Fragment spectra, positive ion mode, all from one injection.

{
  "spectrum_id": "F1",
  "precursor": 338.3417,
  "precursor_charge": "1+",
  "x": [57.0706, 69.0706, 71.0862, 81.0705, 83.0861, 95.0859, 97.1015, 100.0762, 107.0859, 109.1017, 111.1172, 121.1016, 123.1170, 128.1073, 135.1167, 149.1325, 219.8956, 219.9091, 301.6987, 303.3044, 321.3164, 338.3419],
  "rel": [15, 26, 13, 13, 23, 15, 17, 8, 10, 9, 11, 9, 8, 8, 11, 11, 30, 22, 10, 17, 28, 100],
  "ann": ["C4H9+", "C5H9+", "C5H11+", "C6H9+", "C6H11+", "C7H11+", "C7H13+", "C5H10NO+", "C8H11+", "C8H13+", "C8H15+", "C9H13+", "C9H15+", "C7H14NO+", "C10H15+", "C11H17+", "", "", "", "", "C22H41O+ (NH3 lost)", "precursor"]
}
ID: Tentatively the lipid FA 22:1 amide (C22H43NO, [M+H]+). Confidence 0.55. RT 595 s.

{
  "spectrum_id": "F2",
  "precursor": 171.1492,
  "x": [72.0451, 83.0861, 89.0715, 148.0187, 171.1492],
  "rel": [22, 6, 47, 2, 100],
  "ann": ["C3H6NO+ (C6H13N lost)", "C6H11+ (C3H8N2O lost)", "C3H9N2O+ (C6H10 lost)", "", "precursor"]
}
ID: Likely formula C9H18N2O ([M+H]+, ion C9H19N2O+). Confidence 0.89. RT 588 s.
Ranked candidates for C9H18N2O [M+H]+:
- 3-Cyclohexyl-1,1-dimethylurea, CN(C)C(=O)NC1CCCCC1, p=28%
- not listed, p=72%

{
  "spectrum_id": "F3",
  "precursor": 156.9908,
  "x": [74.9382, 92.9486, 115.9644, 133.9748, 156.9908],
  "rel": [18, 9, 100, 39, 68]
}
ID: Likely inorganic or metal-containing ion. Confidence 0.80. RT 597 s.

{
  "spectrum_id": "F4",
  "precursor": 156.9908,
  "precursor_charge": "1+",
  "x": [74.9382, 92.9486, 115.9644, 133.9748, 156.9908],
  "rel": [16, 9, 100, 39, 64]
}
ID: Likely inorganic or metal-containing ion. Confidence 0.80. RT 591 s.

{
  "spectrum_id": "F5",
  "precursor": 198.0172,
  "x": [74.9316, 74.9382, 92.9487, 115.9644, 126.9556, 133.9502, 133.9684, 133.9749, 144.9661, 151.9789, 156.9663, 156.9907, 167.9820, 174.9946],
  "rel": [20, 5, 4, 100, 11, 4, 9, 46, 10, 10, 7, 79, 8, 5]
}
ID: Likely inorganic or metal-containing ion. Confidence 0.80. RT 591 s.

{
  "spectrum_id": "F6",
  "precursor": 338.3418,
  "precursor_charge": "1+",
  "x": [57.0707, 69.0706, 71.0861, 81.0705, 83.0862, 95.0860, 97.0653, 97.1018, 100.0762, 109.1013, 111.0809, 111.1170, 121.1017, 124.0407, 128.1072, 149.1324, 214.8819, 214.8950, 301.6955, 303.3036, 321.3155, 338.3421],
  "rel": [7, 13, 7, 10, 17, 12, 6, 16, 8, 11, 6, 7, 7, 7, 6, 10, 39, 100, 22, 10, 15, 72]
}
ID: Tentative composition C22H44NO+. RT 589 s.

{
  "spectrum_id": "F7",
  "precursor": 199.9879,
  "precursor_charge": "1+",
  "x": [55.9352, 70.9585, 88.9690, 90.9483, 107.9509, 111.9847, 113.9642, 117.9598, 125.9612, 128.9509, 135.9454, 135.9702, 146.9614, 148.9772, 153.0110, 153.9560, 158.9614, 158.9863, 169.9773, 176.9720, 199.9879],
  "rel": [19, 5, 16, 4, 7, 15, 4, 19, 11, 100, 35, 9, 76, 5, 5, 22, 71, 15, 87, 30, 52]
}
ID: Likely inorganic or metal-containing ion. Confidence 0.80. RT 588 s.

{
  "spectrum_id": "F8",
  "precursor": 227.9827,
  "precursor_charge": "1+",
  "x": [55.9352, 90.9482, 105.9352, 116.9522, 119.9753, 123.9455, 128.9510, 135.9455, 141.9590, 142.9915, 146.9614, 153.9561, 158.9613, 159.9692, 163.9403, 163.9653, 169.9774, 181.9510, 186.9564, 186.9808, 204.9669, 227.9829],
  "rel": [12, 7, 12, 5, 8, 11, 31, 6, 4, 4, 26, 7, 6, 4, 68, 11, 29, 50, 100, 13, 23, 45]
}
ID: Likely inorganic or metal-containing ion. Confidence 0.80. RT 592 s.

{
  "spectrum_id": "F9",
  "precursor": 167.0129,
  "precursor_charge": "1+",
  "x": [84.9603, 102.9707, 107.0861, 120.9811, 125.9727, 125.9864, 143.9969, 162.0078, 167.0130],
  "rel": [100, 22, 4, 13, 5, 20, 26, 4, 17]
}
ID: Likely inorganic or metal-containing ion. Confidence 0.80. RT 595 s.

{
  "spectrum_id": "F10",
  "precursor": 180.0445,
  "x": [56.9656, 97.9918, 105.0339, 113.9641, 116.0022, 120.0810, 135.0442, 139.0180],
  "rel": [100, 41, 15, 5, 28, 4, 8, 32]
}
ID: Probably not a sample metabolite as such: calcium adduct ion, CaC6H10N3O+. Confidence 0.94. RT 590 s.

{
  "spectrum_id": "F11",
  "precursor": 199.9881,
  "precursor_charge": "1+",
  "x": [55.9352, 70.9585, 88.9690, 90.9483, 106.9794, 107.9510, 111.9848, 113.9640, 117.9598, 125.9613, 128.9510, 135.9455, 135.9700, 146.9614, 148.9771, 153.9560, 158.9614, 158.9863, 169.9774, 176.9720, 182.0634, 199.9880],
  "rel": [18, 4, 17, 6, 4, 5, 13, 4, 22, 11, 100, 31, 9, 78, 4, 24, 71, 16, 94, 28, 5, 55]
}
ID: Likely inorganic or metal-containing ion. Confidence 0.80. RT 594 s.

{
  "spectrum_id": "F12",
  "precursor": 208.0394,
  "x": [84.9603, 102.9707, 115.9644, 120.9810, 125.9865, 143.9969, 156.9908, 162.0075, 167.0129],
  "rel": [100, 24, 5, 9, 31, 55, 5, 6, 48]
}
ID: Probably not a sample metabolite as such: calcium adduct ion, CaC7H10N3O2+. Confidence 0.60. RT 586 s.

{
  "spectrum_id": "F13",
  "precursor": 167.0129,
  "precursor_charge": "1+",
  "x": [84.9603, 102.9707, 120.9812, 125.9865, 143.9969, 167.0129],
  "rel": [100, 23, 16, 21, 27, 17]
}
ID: Likely inorganic or metal-containing ion. Confidence 0.80. RT 589 s.

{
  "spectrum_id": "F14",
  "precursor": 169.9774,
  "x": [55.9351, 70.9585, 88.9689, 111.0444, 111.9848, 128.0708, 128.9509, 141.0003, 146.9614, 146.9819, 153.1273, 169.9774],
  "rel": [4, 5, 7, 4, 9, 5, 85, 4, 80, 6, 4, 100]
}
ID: Likely inorganic or metal-containing ion. Confidence 0.80. RT 590 s.

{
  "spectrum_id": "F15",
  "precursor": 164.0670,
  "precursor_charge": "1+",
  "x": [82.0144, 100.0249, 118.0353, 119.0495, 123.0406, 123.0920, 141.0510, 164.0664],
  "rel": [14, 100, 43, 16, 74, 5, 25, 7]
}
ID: Probably not a sample metabolite as such: magnesium adduct ion, MgC6H10N3O+. Confidence 0.56. RT 593 s.

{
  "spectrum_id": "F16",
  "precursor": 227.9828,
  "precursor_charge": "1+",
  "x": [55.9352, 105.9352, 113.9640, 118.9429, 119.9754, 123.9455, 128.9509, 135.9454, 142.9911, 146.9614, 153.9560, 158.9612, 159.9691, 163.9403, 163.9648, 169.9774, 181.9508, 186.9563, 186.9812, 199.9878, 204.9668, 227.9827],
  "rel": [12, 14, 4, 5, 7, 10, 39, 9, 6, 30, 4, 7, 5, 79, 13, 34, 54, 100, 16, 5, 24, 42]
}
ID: Likely inorganic or metal-containing ion. Confidence 0.80. RT 586 s.

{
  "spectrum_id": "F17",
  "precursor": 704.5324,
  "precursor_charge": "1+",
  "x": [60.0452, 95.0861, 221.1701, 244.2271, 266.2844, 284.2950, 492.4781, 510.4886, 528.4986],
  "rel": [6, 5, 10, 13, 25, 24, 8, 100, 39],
  "ann": ["C2H6NO+", "C7H11+", "", "C14H30NO2+", "C18H36N+", "C18H38NO+", "C32H62NO2+", "C32H64NO3+", "C32H66NO4+"]
}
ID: Tentatively Alpha-Galactouronosylceramide II, CCCCCCCCCCCCCCCC(O)C(COC1OC(C(=O)O)C(O)C(O)C1O)NC(=O)C(O)CCCCCCCCCCCC or a related isomer (C38H73NO10, [M+H]+). Class: Sphingolipids. Confidence 0.69. RT 596 s.
Ranked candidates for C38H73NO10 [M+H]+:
- Alpha-Galactouronosylceramide II, CCCCCCCCCCCCCCCC(O)C(COC1OC(C(=O)O)C(O)C(O)C1O)NC(=O)C(O)CCCCCCCCCCCC, p=69%
- not listed, p=31%

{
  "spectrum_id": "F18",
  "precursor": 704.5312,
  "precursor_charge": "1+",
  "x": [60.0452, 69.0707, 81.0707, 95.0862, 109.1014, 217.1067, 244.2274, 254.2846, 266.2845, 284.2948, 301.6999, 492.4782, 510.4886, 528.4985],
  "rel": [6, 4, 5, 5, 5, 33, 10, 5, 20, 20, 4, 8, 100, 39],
  "ann": ["C2H6NO+", "C5H9+", "C6H9+", "C7H11+", "C8H13+", "C10H17O5+", "C14H30NO2+", "C17H36N+", "C18H36N+", "C18H38NO+", "", "C32H62NO2+", "C32H64NO3+", "C32H66NO4+"]
}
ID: Tentatively Alpha-Galactouronosylceramide II, CCCCCCCCCCCCCCCC(O)C(COC1OC(C(=O)O)C(O)C(O)C1O)NC(=O)C(O)CCCCCCCCCCCC or a related isomer (C38H73NO10, [M+H]+). Class: Sphingolipids. Confidence 0.68. RT 591 s.
Ranked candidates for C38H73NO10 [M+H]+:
- Alpha-Galactouronosylceramide II, CCCCCCCCCCCCCCCC(O)C(COC1OC(C(=O)O)C(O)C(O)C1O)NC(=O)C(O)CCCCCCCCCCCC, p=68%
- not listed, p=32%

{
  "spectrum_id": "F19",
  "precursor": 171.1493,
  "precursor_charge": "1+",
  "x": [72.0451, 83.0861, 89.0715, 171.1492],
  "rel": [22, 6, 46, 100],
  "ann": ["C3H6NO+ (C6H13N lost)", "C6H11+ (C3H8N2O lost)", "C3H9N2O+ (C6H10 lost)", "precursor"]
}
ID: Likely formula C9H18N2O ([M+H]+, ion C9H19N2O+). Confidence 0.90. RT 594 s.
Ranked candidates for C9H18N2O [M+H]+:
- 3-Cyclohexyl-1,1-dimethylurea, CN(C)C(=O)NC1CCCCC1, p=28%
- not listed, p=72%

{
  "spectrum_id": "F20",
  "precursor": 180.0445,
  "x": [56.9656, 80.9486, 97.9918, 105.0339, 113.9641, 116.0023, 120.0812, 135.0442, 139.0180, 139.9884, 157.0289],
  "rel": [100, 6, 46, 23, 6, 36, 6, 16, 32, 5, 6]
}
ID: Probably not a sample metabolite as such: calcium adduct ion, CaC6H10N3O+. Confidence 0.90. RT 597 s.

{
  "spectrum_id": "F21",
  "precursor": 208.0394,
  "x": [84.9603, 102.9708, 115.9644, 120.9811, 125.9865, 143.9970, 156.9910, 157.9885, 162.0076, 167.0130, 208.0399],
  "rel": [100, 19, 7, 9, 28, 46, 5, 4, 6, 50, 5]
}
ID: Probably not a sample metabolite as such: calcium adduct ion, CaC7H10N3O2+. Confidence 0.60. RT 595 s.

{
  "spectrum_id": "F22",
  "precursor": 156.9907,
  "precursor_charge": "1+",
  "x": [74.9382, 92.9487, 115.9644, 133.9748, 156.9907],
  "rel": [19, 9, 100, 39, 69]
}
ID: Likely inorganic or metal-containing ion. Confidence 0.80. RT 585 s.

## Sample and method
Mass spectrometer: Q-Exactive HF
Preparation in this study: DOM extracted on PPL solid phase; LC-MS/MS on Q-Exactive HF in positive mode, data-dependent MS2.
Method: Q-Exactive HF, positive mode, MS2
Run type: pooled QC
Title: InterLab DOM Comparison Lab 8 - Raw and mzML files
